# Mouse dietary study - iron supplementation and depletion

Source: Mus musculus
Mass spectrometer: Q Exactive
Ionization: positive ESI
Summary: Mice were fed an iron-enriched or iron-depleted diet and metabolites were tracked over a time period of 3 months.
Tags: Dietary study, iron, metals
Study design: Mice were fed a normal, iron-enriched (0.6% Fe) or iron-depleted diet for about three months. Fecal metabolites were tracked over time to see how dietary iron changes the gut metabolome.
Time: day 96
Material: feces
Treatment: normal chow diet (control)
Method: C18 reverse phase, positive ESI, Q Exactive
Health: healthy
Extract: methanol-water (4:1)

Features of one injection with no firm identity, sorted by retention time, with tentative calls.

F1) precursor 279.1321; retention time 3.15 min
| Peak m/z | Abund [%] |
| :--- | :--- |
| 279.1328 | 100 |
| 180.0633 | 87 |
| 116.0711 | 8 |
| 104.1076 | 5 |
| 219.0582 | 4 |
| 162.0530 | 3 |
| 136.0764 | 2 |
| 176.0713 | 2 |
Low-mass fragments fit 116.0711 C5H10NO2+, 104.1076 C5H14NO+.

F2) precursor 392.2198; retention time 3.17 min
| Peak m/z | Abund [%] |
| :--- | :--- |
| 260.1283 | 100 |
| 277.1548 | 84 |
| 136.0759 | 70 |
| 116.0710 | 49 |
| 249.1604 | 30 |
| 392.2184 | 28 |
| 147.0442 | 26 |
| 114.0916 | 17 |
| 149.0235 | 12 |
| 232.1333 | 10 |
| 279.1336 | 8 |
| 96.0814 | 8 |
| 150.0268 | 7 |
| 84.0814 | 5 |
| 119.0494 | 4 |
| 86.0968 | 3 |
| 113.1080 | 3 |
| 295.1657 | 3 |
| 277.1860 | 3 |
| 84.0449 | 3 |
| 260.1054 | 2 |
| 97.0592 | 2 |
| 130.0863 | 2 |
Tentatively Leu-Tyr-Pro, CC(C)CC(N)C(=O)NC(Cc1ccc(O)cc1)C(=O)N1CCCC1C(=O)O or a related isomer (C20H29N3O5, [M+H]+). Class: Carboxylic acids and derivatives.
Fragment ions: 392.2184 precursor; 277.1548 C15H21N2O3+; 260.1283 C15H18NO3+; 249.1604 C14H21N2O2+; 232.1333 C14H18NO2+; 149.0235 C8H5O3+; 147.0442 C9H7O2+; 136.0759 C8H10NO+; 116.0710 C5H10NO2+; 114.0916 C6H12NO+; 96.0814 C6H10N+; 84.0814 C5H10N+
Ranked candidates for C20H29N3O5 [M+H]+: 0.08 Leu-Tyr-Pro, CC(C)CC(N)C(=O)NC(Cc1ccc(O)cc1)C(=O)N1CCCC1C(=O)O; 0.05 Ile-Tyr-Pro, CCC(C)C(N)C(=O)NC(Cc1ccc(O)cc1)C(=O)N1CCCC1C(=O)O; 0.04 Tyr-Ile-Pro, CCC(C)C(NC(=O)C(N)Cc1ccc(O)cc1)C(=O)N1CCCC1C(=O)O; 0.04 Tyr-Leu-Pro, CC(C)CC(NC(=O)C(N)Cc1ccc(O)cc1)C(=O)N1CCCC1C(=O)O; 0.03 NCCCCCC(=O)NC(Cc1ccc(O)cc1)C(=O)N1CCCC1C(=O)O (in silico); 0.76 none of these

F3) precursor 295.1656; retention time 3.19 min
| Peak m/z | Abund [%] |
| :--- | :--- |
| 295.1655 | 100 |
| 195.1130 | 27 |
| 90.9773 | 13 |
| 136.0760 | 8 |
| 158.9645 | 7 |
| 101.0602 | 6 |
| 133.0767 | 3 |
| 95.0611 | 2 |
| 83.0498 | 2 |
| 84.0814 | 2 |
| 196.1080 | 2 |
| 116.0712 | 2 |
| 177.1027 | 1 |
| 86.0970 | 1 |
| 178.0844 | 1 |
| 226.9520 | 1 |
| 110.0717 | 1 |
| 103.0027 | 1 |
Likely H-Tyr-Leu-OH, CC(C)CC(NC(=O)C(N)Cc1ccc(O)cc1)C(=O)O or a close isomer (C15H22N2O4, [M+H]+). Class: Carboxylic acids and derivatives. This scan alone may not settle the call.
Fragment ions: 295.1655 precursor; 195.1130 C10H15N2O2+; 177.1027 C10H13N2O+; 136.0760 C8H10NO+; 133.0767 C8H9N2+; 116.0712 C5H10NO2+; 101.0602 C5H9O2+; 95.0611 C5H7N2+; 86.0970 C5H12N+; 84.0814 C5H10N+; 83.0498 C5H7O+
Ranked candidates for C15H22N2O4 [M+H]+: 0.12 H-Tyr-Ile-OH, CCC(C)C(NC(=O)C(N)Cc1ccc(O)cc1)C(=O)O; 0.07 H-Tyr-Leu-OH, CC(C)CC(NC(=O)C(N)Cc1ccc(O)cc1)C(=O)O; 0.81 none of these

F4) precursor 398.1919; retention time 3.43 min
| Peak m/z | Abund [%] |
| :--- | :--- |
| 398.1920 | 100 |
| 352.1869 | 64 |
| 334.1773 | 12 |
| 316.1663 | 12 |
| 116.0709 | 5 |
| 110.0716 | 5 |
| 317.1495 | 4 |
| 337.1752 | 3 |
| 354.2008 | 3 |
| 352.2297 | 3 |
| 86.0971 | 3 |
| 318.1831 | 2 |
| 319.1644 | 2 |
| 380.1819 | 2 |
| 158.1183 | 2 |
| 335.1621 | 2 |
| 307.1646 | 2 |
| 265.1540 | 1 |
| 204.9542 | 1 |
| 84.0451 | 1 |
Best ion formula, uncertain: C18H28N3O7+.
Fragment ions: 398.1920 precursor; 352.1869 C17H26N3O5+; 334.1773 C17H24N3O4+; 317.1495 C17H21N2O4+; 316.1663 C17H22N3O3+; 116.0709 C5H10NO2+; 110.0716 C5H8N3+

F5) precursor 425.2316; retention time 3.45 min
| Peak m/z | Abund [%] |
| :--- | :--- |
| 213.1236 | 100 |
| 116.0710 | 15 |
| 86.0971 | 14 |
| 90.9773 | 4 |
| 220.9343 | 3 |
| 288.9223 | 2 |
Low-mass fragments fit 116.0710 C5H10NO2+, 86.0971 C5H12N+. Tentative formulas, best first: C18H37N2O7S+, score 0.12.

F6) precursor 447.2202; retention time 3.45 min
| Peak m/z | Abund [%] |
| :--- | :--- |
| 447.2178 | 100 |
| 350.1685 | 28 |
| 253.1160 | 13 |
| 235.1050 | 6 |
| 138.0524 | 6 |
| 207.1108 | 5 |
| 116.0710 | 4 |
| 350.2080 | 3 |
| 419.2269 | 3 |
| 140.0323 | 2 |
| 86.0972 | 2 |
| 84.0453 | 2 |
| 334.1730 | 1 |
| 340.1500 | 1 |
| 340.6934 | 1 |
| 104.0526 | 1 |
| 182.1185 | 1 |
Low-mass fragments fit 116.0710 C5H10NO2+, 86.0972 C5H12N+, 84.0453 C4H6NO+.

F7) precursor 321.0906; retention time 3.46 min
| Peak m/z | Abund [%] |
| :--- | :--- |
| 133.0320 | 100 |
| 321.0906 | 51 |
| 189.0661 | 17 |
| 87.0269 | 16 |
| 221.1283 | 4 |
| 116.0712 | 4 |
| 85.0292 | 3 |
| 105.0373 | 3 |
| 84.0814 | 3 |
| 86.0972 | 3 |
Tentative formulas, best first: C15H17N2O4S+, score 0.88. If right, neutral C15H16N2O4S, [M+H]+. Under C15H17N2O4S+: peaks explained: 189.0661 C10H9N2O2+, 133.0320 C5H9O2S+, 87.0269 C4H7S+.

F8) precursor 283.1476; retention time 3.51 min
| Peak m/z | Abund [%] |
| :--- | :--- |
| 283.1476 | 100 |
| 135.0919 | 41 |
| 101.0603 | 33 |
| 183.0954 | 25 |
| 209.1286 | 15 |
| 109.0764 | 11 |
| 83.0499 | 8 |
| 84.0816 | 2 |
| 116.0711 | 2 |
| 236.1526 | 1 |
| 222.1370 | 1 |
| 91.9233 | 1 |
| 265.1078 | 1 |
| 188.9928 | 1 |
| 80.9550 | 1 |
Tentative formulas, best first: C14H23N2O2S+, score 0.80. If right, neutral C14H22N2O2S, [M+H]+. Under C14H23N2O2S+: fragments: 209.1286 C11H17N2O2+, 183.0954 C9H15N2S+, 135.0919 C8H11N2+, 109.0764 C6H9N2+, 101.0603 C5H9O2+, 84.0816 C5H10N+, 83.0499 C5H7O+.

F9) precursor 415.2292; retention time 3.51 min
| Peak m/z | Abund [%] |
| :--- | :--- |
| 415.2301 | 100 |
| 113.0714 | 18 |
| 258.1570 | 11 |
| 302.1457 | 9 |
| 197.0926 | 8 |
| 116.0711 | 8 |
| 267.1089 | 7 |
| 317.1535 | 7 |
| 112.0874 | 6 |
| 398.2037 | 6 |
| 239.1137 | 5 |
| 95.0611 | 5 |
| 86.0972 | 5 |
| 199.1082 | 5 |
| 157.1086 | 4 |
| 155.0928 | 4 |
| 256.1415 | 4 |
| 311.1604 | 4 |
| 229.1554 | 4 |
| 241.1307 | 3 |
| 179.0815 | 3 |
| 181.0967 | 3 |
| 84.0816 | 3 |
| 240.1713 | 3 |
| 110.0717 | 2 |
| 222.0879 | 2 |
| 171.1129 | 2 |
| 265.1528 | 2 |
Precursor loses NH3 to 398.2037. Low-mass fragments fit 157.1086 C6H13N4O+, 155.0928 C6H11N4O+, 116.0711 C5H10NO2+, 113.0714 C5H9N2O+, 112.0874 C5H10N3+, 110.0717 C5H8N3+, 95.0611 C5H7N2+, 86.0972 C5H12N+, 84.0816 C5H10N+. Commonly read as 86.0972 (leucine or isoleucine immonium), though other structures fit. Tentative formulas, best first: C17H31N6O6+, score 0.21.

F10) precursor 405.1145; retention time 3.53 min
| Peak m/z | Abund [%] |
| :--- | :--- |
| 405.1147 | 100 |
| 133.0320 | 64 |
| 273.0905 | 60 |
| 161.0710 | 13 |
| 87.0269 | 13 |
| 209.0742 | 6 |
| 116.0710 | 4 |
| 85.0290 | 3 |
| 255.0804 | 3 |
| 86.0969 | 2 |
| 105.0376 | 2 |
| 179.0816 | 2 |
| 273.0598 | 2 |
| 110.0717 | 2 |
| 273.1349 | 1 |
Low-mass fragments fit 116.0710 C5H10NO2+. Tentative formulas, best first: C18H22N4O3PS+, score 0.63; C19H22ClN4O2S+, score 0.18. If right, neutral C18H21N4O3PS, [M+H]+.

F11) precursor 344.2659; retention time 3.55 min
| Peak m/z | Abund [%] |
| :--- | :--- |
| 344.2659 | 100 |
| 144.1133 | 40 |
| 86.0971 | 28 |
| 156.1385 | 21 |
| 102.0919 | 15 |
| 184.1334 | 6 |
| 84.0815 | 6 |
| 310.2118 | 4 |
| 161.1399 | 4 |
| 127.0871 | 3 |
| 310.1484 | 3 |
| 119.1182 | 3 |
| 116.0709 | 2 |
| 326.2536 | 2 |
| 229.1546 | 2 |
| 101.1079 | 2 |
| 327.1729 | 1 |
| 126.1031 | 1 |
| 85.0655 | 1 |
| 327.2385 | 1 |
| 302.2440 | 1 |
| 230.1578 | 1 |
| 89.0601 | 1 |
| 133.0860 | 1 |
Ion C16H34N5O3+, likely [M+H]+ of C16H33N5O3; structure open. Class: Carboxylic acids and derivatives. This scan alone may not settle the call.
Fragment ions: 344.2659 precursor; 229.1546 C11H21N2O3+; 184.1334 C10H18NO2+; 161.1399 C6H17N4O+; 156.1385 C9H18NO+; 144.1133 C6H14N3O+; 127.0871 C6H11N2O+; 119.1182 C5H15N2O+; 116.0709 C5H10NO2+; 102.0919 C5H12NO+; 86.0971 C5H12N+; 84.0815 C5H10N+
Ranked candidates for C16H33N5O3 [M+H]+: 0.09 CC(C)CC(=O)NC(C(=O)NC(CO)CCCNC(=N)N)C(C)C (in silico); 0.03 CCCC(=O)NC(CC(C)C)C(=O)NC(CO)CCCNC(=N)N (in silico); 0.88 none of these

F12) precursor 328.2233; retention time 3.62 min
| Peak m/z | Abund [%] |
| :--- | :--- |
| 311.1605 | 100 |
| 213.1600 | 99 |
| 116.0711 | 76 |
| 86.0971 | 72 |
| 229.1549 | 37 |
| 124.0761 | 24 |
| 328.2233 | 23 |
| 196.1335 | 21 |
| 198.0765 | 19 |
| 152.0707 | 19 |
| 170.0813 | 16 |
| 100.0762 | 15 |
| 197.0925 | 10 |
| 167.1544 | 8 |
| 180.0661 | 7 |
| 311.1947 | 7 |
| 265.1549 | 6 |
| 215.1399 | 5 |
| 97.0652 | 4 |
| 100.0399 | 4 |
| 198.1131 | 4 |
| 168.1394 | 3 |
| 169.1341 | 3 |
Ion C16H30N3O4+, likely [M+H]+ of C16H29N3O4; structure open. Class: Carboxylic acids and derivatives.
Fragment ions: 328.2233 precursor; 265.1549 C14H21N2O3+; 229.1549 C11H21N2O3+; 215.1399 C10H19N2O3+; 213.1600 C11H21N2O2+; 198.0765 C9H12NO4+; 197.0925 C9H13N2O3+; 196.1335 C11H18NO2+; 180.0661 C9H10NO3+; 170.0813 C8H12NO3+; 167.1544 C10H19N2+; 152.0707 C8H10NO2+; 124.0761 C7H10NO+; 116.0711 C5H10NO2+; 100.0762 C5H10NO+; 97.0652 C6H9O+; 86.0971 C5H12N+
Ranked candidates for C16H29N3O4 [M+H]+: 0.15 Val-Leu-Pro, CC(C)CC(NC(=O)C(N)C(C)C)C(=O)N1CCCC1C(=O)O; 0.10 Val-Ile-Pro, CCC(C)C(NC(=O)C(N)C(C)C)C(=O)N1CCCC1C(=O)O; 0.05 Ile-Val-Pro, CCC(C)C(N)C(=O)NC(C(=O)N1CCCC1C(=O)O)C(C)C; 0.05 Leu-Val-Pro, CC(C)CC(N)C(=O)NC(C(=O)N1CCCC1C(=O)O)C(C)C; 0.65 none of these

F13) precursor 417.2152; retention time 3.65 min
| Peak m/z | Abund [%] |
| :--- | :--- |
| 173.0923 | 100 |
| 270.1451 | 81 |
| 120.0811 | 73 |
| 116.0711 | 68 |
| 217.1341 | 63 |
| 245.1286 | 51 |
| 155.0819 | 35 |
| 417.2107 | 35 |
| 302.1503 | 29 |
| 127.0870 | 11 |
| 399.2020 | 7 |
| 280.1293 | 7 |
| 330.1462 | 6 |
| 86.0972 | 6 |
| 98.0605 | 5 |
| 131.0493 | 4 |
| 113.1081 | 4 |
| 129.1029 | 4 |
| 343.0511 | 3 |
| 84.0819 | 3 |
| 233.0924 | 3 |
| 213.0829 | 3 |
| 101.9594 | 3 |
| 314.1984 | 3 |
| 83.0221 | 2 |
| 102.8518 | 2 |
Likely NC(Cc1ccccc1)C(=O)N1CCCC1C(=O)NCC(=O)N1CCCC1C(=O)O or a close isomer (C21H28N4O5, [M+H]+). Class: Polypeptides.
Fragment ions: 417.2107 precursor; 330.1462 C17H20N3O4+; 302.1503 C16H20N3O3+; 280.1293 C13H18N3O4+; 270.1451 C12H20N3O4+; 245.1286 C14H17N2O2+; 217.1341 C13H17N2O+; 173.0923 C7H13N2O3+; 155.0819 C7H11N2O2+; 131.0493 C9H7O+; 127.0870 C6H11N2O+; 120.0811 C8H10N+; 116.0711 C5H10NO2+; 113.1081 C6H13N2+; 98.0605 C5H8NO+; 86.0972 C5H12N+
Ranked candidates for C21H28N4O5 [M+H]+: 0.75 NC(Cc1ccccc1)C(=O)N1CCCC1C(=O)NCC(=O)N1CCCC1C(=O)O; 0.25 none of these

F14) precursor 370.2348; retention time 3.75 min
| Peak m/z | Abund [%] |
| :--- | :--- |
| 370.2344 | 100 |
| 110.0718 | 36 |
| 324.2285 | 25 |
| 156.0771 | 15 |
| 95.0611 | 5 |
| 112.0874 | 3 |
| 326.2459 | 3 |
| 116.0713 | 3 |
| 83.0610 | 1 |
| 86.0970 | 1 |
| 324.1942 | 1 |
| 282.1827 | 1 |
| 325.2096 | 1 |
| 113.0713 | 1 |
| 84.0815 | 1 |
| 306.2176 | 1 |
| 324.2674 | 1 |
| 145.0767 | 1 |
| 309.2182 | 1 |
Best ion formula, uncertain: C18H32N3O5+. Class: Carboxylic acids and derivatives.
Fragment ions: 370.2344 precursor; 326.2459 C17H32N3O3+; 324.2285 C17H30N3O3+; 156.0771 C6H10N3O2+; 116.0713 C5H10NO2+; 112.0874 C5H10N3+; 110.0718 C5H8N3+; 95.0611 C5H7N2+

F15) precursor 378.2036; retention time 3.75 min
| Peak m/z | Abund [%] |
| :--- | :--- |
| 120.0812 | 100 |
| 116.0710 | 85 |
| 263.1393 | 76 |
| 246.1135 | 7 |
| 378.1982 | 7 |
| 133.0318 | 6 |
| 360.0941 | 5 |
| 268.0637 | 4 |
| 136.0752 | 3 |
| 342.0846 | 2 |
Best ion formula, uncertain: C19H28N3O5+. Class: Carboxylic acids and derivatives.
Fragment ions: 263.1393 C14H19N2O3+; 246.1135 C14H16NO3+; 120.0812 C8H10N+; 116.0710 C5H10NO2+
